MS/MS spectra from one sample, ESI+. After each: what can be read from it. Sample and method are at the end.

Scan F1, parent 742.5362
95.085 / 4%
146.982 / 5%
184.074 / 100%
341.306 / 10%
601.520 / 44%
Best ion formula, uncertain: C41H77NO8P+. Class: Glycerophospholipids. Estimated probability 0.82. RT 3360 s.
Peaks: 601.520 C39H69O4+ (loss of C2H8NO4P); 341.306 C21H41O3+; 184.074 C5H15NO4P+; 95.085 C7H11+

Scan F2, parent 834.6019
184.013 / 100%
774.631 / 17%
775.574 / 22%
Best ion formula, uncertain: C48H85NO8P+. Estimated probability 0.76. RT 3405 s.

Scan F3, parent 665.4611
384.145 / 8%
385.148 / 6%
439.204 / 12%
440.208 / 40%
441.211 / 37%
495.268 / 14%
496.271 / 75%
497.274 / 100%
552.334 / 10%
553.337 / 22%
The ion is C42H64O4P+. What was isolated is the M+2 isotope of that ion. RT 3514 s.

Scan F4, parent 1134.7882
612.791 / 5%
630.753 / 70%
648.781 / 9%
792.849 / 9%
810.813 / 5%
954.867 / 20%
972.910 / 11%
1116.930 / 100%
Best ion formula, uncertain: C60H112NO18+. This scan alone may not settle the call. Much of the strong signal is not assigned to this ion. RT 3528 s.

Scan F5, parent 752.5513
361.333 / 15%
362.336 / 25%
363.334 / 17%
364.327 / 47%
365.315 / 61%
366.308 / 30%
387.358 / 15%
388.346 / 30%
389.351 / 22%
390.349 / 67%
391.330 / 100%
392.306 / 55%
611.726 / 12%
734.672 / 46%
Best ion formula, uncertain: C43H77NO7P+. What was isolated is the M+2 isotope of that ion. RT 3359 s.

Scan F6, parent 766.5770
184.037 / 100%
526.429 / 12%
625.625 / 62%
Best ion formula, uncertain: C44H81NO7P+. This scan alone may not settle the call. Estimated probability 0.71. RT 3370 s.
Peaks: 526.429 C34H56NO3+; 184.037 C4H11NO5P+

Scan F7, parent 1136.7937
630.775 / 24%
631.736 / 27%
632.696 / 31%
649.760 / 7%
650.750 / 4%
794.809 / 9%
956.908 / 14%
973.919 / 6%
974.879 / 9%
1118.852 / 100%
Best ion formula, uncertain: C60H112NO18+. What was isolated is the M+2 isotope of that ion. RT 3534 s.

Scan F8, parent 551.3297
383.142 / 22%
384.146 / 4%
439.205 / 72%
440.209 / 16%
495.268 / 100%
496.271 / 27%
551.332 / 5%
Likely formula C34H47O4P ([M+H]+, ion C34H48O4P+). Estimated probability 0.74. RT 3518 s.
Peaks: 551.332 C34H48O4P+ precursor; 495.268 C30H40O4P+ (loss of C4H8); 439.205 C26H32O4P+ (loss of C8H16); 383.142 C22H24O4P+ (loss of C12H24)
Candidates for C34H47O4P [M+H]+, with the chance of each: bis(2,4-ditert-butylphenyl) phenyl phosphate, CC(C)(C)c1ccc(OP(=O)(Oc2ccccc2)Oc2ccc(C(C)(C)C)cc2C(C)(C)C)c(C(C)(C)C)c1: 0.19; CC(C)(C)c1ccc(OP(=O)(Oc2ccc(C(C)(C)C)cc2)Oc2ccc(C(C)(C)C)cc2C(C)(C)C)cc1 (in silico): 0.03; other: 0.78

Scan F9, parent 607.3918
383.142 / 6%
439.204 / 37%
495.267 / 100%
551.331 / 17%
Likely formula C38H55O4P ([M+H]+, ion C38H56O4P+). Class: Organic phosphoric acids and derivatives. Estimated probability 0.88. RT 3516 s.
Peaks: 551.331 C34H48O4P+ (loss of C4H8); 495.267 C30H40O4P+ (loss of C8H16); 439.204 C26H32O4P+ (loss of C12H24); 383.142 C22H24O4P+
Candidates for C38H55O4P [M+H]+, with the chance of each: CC(C)(C)c1ccc(OP(=O)(Oc2ccc(C(C)(C)C)cc2C(C)(C)C)Oc2ccc(C(C)(C)C)cc2C(C)(C)C)cc1 (in silico): 0.16; (2-tert-butylphenyl) bis(2,4-ditert-butylphenyl) phosphate, CC(C)(C)c1ccc(OP(=O)(Oc2ccccc2C(C)(C)C)Oc2ccc(C(C)(C)C)cc2C(C)(C)C)c(C(C)(C)C)c1: 0.04; other: 0.80

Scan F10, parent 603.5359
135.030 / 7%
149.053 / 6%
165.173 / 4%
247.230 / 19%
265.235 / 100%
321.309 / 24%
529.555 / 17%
The ion is C39H71O4+. This scan alone may not settle the call. Much of the strong signal is not assigned to this ion. RT 3411 s.

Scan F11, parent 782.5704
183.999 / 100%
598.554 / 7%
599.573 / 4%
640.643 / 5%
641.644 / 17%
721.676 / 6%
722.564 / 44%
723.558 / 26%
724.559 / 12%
The ion is C44H81NO8P+. This scan alone may not settle the call. RT 3352 s.

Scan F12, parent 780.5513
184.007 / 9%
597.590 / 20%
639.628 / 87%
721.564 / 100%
The ion is C42H80NNaO8P+. This scan alone may not settle the call. RT 3349 s.

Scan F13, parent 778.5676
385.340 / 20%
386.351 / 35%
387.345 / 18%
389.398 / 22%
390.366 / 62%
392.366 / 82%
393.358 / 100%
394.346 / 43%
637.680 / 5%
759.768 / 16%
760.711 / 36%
Best ion formula, uncertain: C45H79NO7P+. What was isolated is the M+2 isotope of that ion. RT 3482 s.

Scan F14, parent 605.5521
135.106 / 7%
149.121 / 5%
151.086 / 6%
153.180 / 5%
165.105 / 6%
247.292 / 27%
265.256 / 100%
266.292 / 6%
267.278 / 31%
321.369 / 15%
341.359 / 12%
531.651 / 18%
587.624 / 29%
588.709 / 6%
Best ion formula, uncertain: C39H73O4+. Much of the strong signal is not assigned to this ion. RT 3341 s.

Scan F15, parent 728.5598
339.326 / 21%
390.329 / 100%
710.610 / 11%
Likely formula C41H78NO7P ([M+H]+, ion C41H79NO7P+). Class: Glycerophospholipids. This scan alone may not settle the call. Estimated probability 0.85. RT 3509 s.
Peaks: 339.326 C22H43O2+

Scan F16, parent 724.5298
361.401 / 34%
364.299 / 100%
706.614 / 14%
Likely the lipid PE 36:3 (C41H76NO8P, [M+H-H2O]+). Estimated probability 0.72. RT 3332 s.

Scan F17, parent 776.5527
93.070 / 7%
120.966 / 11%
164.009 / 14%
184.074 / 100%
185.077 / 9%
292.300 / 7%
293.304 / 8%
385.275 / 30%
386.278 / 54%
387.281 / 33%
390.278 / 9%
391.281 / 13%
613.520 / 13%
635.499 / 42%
Best ion formula, uncertain: C45H77NO7P+. What was isolated is the M+2 isotope of that ion. Estimated probability 0.77. RT 3341 s.

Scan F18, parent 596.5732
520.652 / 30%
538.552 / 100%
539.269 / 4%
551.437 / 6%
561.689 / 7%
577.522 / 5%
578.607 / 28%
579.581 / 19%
Likely inorganic or metal-containing ion. Estimated probability 0.65. RT 3347 s.

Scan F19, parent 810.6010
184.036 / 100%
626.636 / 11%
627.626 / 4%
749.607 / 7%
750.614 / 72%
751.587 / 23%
Likely the lipid PC 38:4 (C46H84NO8P, [M+H]+). This scan alone may not settle the call. Estimated probability 0.84. RT 3448 s.
Peaks: 751.587 C44H82NO6P+•; 184.036 C8H8O5+•

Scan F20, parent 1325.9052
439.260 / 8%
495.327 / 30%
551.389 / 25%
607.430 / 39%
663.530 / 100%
Best ion formula, uncertain: C84H127O8P2+. This ion alone may not settle the call. Much of the strong signal is not assigned to this ion. RT 3520 s.

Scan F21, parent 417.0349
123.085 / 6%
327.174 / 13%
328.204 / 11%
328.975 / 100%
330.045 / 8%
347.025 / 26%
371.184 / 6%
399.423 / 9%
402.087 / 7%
Likely inorganic or metal-containing ion. This scan alone may not settle the call. Estimated probability 0.78. RT 3322 s.

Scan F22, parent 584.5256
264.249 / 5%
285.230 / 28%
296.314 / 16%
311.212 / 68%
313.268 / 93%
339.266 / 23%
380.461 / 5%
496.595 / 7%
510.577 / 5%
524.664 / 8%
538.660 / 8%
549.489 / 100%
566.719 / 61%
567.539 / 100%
Best ion formula, uncertain: C35H70NO5+. Much of the strong signal is not assigned to this ion. RT 3512 s.

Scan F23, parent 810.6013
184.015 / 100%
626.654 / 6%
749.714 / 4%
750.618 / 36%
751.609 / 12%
Best ion formula, uncertain: C46H85NO8P+. Estimated probability 0.63. RT 3508 s.

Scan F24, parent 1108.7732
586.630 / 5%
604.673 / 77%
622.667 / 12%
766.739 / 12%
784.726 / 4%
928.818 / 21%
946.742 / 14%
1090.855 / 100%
Best ion formula, uncertain: C58H110NO18+. This scan alone may not settle the call. Much of the strong signal is not assigned to this ion. RT 3532 s.

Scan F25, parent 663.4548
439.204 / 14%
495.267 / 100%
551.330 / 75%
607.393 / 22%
Likely Tris(2,4-di-tert-butylphenyl)phosphate, CC(C)(C)c1ccc(OP(=O)(Oc2ccc(C(C)(C)C)cc2C(C)(C)C)Oc2ccc(C(C)(C)C)cc2C(C)(C)C)c(C(C)(C)C)c1 (C42H63O4P, [M+H]+). Class: Organic phosphoric acids and derivatives. Estimated probability 0.80. RT 3513 s.
Peaks: 607.393 C38H56O4P+ (loss of C4H8); 551.330 C34H48O4P+ (loss of C8H16); 495.267 C30H40O4P+ (loss of C12H24); 439.204 C26H32O4P+
Candidates for C42H63O4P [M+H]+, with the chance of each: Tris(2,4-di-tert-butylphenyl)phosphate, CC(C)(C)c1ccc(OP(=O)(Oc2ccc(C(C)(C)C)cc2C(C)(C)C)Oc2ccc(C(C)(C)C)cc2C(C)(C)C)c(C(C)(C)C)c1: 0.80; tris(3,5-ditert-butylphenyl) phosphate, CC(C)(C)c1cc(OP(=O)(Oc2cc(C(C)(C)C)cc(C(C)(C)C)c2)Oc2cc(C(C)(C)C)cc(C(C)(C)C)c2)cc(C(C)(C)C)c1: 0.04; other: 0.16

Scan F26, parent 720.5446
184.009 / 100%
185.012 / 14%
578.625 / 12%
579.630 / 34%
Best ion formula, uncertain: C39H77NO8P+. What was isolated is the M+2 isotope of that ion. RT 3406 s.

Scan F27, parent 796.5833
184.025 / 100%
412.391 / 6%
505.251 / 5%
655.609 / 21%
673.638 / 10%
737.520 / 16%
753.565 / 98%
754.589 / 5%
Best ion formula, uncertain: C45H83NO8P+. RT 3335 s.
Peaks: 753.565 C43H80NO7P+•; 184.025 C7H6NO5+

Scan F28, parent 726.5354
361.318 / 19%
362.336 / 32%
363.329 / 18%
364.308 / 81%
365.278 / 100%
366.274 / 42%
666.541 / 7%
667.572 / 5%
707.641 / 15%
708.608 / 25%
Best ion formula, uncertain: C41H75NO7P+. What was isolated is the M+2 isotope of that ion. RT 3337 s.

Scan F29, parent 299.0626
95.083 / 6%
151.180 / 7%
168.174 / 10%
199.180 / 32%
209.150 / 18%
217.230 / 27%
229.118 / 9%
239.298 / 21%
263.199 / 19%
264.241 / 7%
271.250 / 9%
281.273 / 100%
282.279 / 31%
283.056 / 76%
Best ion formula, uncertain: C12H16N2O3PS+. This scan alone may not settle the call. Much of the strong signal is not assigned to this ion. RT 3326 s.

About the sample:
Species: Homo sapiens
Acquired on: LTQ Orbitrap Velos
Treatment: mock infection (no virus)
Method: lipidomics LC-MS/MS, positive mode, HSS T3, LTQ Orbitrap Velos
Material: primary lung fibroblasts
Time: 12 h
Study: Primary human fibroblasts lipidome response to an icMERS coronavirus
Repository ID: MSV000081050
